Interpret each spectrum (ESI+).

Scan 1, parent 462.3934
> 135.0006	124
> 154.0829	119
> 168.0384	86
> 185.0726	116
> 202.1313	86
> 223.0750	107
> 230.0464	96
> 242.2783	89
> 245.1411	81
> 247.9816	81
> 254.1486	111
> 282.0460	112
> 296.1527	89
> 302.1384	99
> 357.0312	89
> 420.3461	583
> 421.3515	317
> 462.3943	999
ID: Tentative composition C27H53NNaO3+. Another ion of the same compound would help confirm this. Retention time: 10.5 min.

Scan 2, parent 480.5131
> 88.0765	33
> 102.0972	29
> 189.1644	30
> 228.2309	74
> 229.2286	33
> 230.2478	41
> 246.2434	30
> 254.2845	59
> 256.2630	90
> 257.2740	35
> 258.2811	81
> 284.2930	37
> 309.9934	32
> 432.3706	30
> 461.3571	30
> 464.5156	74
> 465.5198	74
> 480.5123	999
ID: Tentative composition C32H66NO+. Retention time: 10.8 min.

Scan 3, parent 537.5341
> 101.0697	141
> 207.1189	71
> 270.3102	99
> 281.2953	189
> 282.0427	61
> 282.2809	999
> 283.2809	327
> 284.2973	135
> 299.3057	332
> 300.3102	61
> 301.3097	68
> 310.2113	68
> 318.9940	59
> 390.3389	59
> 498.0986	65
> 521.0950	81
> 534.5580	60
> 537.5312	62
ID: Tentative composition C34H69N2O2+. Retention time: 10.5 min.

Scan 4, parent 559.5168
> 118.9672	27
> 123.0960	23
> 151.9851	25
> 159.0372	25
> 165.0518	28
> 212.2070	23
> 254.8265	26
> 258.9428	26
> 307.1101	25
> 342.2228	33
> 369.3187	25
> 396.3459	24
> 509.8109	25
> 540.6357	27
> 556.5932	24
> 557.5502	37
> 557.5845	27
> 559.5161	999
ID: Tentative composition C34H68N2NaO2+. Another ion of the same compound would help confirm this. Retention time: 10.6 min.

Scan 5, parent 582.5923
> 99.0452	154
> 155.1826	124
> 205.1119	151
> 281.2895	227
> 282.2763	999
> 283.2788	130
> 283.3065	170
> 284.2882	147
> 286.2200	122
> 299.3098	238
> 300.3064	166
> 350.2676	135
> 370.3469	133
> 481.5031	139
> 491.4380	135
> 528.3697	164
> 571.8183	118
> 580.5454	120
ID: Tentative composition C36H76N3O2+. Another ion of the same compound would help confirm this. Much of the strong signal is not assigned to this ion. Retention time: 10.6 min.

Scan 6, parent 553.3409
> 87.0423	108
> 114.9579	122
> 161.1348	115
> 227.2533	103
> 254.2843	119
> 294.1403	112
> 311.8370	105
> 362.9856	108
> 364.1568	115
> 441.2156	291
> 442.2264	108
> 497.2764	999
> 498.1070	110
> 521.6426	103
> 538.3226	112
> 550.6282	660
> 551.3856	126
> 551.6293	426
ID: Losses from the precursor: C4H8 to 497.2764. No formula scored well. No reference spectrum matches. Retention time: 10.6 min.

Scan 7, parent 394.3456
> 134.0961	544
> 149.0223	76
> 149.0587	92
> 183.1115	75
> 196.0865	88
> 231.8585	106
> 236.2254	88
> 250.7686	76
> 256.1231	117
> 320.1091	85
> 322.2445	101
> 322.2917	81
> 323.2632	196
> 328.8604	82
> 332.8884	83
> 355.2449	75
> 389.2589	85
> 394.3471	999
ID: Composition C28H44N+; not identified further. A better scan would help confirm this. Retention time: 10.6 min.

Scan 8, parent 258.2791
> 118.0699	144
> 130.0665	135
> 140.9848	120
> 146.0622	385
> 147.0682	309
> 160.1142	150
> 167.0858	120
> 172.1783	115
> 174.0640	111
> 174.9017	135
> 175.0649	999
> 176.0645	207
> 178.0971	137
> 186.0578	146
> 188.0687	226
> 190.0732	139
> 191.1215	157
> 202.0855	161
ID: Tentative composition C16H36NO+. Much of the strong signal is not assigned to this ion. Retention time: 10.6 min.

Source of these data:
Species named by the depositors: Homo sapiens
Instrument: maXis
Preparation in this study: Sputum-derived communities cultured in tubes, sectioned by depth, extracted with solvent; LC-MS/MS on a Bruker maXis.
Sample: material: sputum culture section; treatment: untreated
Title: 3D WinCF Tubes
Keywords: cystic fibrosis
